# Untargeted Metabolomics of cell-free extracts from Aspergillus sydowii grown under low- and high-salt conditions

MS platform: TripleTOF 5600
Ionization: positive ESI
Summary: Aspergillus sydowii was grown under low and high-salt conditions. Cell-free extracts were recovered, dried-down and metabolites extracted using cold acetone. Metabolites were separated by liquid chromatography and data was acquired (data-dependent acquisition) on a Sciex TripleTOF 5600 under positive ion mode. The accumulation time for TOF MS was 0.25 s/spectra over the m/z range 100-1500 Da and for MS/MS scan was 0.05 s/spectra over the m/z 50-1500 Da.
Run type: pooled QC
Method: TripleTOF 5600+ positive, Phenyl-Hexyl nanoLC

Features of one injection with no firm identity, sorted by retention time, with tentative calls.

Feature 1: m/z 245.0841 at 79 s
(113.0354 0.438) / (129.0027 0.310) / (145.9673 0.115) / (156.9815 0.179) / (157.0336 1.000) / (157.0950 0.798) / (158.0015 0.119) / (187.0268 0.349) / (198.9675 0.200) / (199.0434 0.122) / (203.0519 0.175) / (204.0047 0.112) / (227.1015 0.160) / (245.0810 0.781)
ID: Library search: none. No formula scored well. Precursor loses C2H6O to 199.0434.

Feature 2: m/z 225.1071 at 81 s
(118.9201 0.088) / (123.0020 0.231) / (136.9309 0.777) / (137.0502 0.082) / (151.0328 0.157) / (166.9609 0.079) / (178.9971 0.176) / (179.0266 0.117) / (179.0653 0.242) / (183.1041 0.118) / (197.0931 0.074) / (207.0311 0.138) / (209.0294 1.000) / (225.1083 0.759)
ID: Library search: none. No formula scored well. Precursor loses C2H6O to 179.0653.

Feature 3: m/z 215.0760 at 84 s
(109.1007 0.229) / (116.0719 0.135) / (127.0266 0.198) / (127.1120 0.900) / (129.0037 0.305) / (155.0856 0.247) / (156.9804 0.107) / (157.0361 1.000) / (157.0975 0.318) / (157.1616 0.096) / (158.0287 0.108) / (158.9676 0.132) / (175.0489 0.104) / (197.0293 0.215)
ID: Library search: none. No formula scored well.

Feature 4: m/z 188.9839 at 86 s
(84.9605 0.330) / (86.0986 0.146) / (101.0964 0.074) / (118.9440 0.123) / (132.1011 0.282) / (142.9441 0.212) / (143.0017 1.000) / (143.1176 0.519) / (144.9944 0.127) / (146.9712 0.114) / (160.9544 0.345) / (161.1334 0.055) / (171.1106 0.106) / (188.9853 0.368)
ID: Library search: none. No formula scored well. Precursor loses C2H4 to 160.9544, CO2 to 144.9944.

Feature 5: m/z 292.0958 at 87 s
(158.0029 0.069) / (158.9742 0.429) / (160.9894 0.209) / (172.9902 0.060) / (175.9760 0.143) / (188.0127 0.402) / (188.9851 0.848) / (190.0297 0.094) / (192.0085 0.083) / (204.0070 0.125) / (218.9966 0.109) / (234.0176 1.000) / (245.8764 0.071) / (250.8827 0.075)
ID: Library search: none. Formula candidates: C10H18N3O5S+ 0.15.

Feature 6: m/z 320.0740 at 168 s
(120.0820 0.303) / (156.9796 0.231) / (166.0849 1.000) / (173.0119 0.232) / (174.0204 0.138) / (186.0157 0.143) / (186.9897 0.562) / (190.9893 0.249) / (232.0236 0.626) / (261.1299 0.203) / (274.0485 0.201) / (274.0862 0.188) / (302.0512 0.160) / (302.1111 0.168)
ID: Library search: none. No formula scored well. By mass alone: 120.0820 C8H10N+.

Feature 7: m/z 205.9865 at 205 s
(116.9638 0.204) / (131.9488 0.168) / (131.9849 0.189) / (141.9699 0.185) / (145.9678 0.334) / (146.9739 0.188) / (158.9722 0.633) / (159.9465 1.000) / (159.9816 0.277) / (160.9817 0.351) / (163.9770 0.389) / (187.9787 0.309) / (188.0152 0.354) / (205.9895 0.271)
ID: Likely inorganic or metal-containing ion.

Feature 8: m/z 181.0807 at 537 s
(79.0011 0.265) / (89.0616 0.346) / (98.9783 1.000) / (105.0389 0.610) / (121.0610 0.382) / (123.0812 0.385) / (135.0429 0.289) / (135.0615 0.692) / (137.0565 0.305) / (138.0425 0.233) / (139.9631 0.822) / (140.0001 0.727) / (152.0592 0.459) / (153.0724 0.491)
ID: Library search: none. No formula scored well. Precursor loses C2H4O2 to 121.0610.

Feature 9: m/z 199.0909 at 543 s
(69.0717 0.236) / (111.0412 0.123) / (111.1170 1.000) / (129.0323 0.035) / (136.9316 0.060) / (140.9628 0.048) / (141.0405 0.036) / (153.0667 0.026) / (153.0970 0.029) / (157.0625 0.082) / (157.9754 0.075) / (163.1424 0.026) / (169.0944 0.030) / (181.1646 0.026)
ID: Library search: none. No formula scored well. By mass alone: 111.1170 C8H15+, 69.0717 C5H9+.

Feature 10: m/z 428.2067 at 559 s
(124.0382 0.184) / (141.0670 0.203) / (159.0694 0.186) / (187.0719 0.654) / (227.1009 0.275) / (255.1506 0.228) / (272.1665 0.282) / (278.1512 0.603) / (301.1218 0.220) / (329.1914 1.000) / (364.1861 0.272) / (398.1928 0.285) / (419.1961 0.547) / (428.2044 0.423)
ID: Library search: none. No formula scored well.

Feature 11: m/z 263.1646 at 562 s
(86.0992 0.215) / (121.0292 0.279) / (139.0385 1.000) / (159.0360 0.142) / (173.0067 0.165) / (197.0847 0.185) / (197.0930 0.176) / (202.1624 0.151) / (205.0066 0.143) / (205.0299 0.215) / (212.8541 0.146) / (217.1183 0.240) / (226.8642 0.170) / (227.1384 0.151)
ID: Tentative composition C16H23O3+.

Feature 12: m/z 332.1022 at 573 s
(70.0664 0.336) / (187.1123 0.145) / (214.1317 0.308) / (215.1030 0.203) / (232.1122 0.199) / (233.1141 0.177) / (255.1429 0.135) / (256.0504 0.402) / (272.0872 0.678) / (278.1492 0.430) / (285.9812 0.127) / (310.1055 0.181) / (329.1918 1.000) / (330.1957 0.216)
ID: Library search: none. No formula scored well. By mass alone: 70.0664 C4H8N+.

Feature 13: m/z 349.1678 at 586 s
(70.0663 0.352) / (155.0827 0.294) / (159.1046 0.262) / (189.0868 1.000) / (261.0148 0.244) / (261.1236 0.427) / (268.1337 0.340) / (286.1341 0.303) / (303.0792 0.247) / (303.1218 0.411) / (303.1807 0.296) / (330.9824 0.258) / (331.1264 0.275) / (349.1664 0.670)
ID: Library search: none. No formula scored well. By mass alone: 70.0663 C4H8N+.

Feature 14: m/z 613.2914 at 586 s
(226.1175 0.048) / (244.1327 0.195) / (301.1561 0.137) / (352.1608 0.065) / (370.1747 0.072) / (467.2207 0.092) / (485.2234 0.155) / (485.2440 0.156) / (510.2566 0.050) / (520.2532 0.092) <C23H34N7O7+ (C2H7NO3 lost)> / (538.2711 0.129) / (542.2697 0.065) / (595.2799 0.099) <C25H39N8O9+ (H2O lost)> / (613.2938 1.000) <C25H41N8O10+ precursor>
ID: Likely formula C25H40N8O10 ([M+H]+, ion C25H41N8O10+). Class: Polypeptides. This scan alone may not settle the call.

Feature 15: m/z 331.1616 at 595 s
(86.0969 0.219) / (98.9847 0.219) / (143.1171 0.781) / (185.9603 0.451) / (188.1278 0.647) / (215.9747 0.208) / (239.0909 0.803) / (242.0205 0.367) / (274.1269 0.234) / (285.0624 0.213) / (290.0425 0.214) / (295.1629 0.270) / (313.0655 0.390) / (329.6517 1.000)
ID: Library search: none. No formula scored well. By mass alone: 86.0969 C5H12N+.

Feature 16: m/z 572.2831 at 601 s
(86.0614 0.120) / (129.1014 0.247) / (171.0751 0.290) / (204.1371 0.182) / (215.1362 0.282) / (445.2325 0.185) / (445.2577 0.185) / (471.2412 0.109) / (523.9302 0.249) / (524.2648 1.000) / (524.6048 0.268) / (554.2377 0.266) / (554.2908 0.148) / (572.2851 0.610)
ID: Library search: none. No formula scored well. By mass alone: 86.0614 C4H8NO+.

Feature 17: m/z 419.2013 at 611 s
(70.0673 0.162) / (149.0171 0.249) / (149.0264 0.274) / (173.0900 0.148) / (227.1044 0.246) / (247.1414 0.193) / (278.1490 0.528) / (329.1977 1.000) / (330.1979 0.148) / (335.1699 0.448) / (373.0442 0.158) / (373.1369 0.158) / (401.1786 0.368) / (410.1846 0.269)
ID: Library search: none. No formula scored well.

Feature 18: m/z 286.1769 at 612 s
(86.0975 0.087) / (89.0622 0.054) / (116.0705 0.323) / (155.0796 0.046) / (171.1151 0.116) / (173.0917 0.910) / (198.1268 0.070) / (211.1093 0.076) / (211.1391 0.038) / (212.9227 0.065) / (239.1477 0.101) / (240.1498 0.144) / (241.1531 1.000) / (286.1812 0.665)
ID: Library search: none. Formula candidates: C13H24N3O4+ 0.27. By mass alone: 116.0705 C5H10NO2+, 86.0975 C5H12N+.

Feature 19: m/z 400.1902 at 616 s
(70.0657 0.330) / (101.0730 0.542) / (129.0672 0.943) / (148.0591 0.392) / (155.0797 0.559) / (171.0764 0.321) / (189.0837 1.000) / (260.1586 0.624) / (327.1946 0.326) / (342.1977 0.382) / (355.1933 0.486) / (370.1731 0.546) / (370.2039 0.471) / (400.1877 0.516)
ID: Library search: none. No formula scored well. By mass alone: 70.0657 C4H8N+.

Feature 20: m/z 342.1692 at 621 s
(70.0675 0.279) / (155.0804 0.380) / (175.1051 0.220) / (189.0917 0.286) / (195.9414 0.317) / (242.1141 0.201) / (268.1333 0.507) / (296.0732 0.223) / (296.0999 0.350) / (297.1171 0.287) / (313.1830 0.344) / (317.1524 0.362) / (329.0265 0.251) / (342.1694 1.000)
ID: Tentative composition C20H24NO4+. Much of the strong signal is not assigned to this ion.

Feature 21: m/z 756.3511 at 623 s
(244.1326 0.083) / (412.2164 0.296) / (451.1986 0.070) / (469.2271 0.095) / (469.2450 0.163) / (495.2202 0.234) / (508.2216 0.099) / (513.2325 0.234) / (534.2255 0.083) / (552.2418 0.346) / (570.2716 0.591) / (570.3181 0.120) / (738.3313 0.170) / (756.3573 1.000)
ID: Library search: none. Formula candidates: C36H54NO16+ 0.08.

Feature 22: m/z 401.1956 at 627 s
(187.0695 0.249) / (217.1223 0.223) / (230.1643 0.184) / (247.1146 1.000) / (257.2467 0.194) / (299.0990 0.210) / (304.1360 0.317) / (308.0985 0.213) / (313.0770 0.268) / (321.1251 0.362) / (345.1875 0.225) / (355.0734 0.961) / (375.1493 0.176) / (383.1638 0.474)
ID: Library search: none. No formula scored well.

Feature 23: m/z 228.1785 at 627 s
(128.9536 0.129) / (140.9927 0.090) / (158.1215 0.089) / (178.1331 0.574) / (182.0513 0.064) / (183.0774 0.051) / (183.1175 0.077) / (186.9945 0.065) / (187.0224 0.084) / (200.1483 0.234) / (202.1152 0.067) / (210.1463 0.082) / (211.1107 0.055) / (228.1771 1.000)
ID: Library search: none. No formula scored well. Precursor loses C2H4 to 200.1483.

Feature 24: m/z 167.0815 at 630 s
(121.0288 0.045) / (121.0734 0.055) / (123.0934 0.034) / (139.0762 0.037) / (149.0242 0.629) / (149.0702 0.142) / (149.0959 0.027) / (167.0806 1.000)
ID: Likely formula C8H10N2O2 ([M+H]+, ion C8H11N2O2+).

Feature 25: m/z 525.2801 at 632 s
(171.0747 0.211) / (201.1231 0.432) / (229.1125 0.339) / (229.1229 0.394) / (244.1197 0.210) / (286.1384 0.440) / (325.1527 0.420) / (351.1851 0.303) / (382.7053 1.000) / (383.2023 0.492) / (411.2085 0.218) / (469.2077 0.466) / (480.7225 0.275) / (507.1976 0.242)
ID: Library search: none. No formula scored well.

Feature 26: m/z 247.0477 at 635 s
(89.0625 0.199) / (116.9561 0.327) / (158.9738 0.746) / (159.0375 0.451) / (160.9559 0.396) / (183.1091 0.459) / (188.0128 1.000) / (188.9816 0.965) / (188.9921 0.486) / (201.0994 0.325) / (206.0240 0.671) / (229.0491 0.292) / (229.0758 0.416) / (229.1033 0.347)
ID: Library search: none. No formula scored well.

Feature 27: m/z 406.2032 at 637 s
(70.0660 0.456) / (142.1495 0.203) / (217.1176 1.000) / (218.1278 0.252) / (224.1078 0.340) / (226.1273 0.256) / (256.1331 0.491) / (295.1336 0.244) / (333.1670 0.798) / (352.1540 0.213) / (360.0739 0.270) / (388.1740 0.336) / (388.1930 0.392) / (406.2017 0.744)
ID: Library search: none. No formula scored well. Precursor loses H2O to 388.1930. By mass alone: 70.0660 C4H8N+.

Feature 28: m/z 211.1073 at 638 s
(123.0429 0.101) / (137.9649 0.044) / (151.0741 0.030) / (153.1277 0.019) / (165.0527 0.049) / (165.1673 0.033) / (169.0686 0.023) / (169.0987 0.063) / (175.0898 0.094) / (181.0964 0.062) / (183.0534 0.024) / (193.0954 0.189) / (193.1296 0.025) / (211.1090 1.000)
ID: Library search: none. No formula scored well. Precursor loses CH2O to 181.0964, C2H2O to 169.0987.

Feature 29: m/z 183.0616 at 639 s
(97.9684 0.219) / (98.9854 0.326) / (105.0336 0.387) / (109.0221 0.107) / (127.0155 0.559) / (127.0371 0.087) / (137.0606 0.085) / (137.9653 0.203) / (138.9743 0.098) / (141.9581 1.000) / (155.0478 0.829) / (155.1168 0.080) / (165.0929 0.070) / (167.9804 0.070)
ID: Tentative composition C7H12NaO4+.
